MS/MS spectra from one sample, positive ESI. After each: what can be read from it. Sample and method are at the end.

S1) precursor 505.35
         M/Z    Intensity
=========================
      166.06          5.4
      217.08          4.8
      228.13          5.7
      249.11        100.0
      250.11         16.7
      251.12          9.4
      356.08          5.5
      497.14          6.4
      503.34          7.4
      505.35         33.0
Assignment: Best ion formula, uncertain: C30H49O6+. Retention 8.9 min.

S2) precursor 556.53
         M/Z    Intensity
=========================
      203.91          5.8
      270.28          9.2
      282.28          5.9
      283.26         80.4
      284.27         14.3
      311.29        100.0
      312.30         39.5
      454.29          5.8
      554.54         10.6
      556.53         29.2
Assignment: Best ion formula, uncertain: C34H70NO4+. This scan alone may not settle the call. (p = 0.66). Retention 9.4 min.

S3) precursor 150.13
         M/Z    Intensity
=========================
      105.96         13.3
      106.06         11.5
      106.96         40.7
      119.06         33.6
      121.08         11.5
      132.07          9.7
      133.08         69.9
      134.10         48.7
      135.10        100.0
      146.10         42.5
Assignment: Best ion formula, uncertain: C10H16N+. Retention 10.6 min.

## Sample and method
Study organism: Bryozoan and Tunicates
Instrument: maXis
Study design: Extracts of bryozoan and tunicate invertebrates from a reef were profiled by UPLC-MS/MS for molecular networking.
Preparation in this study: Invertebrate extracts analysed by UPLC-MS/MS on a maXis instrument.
Method: UPLC-MS/MS, maXis
Material: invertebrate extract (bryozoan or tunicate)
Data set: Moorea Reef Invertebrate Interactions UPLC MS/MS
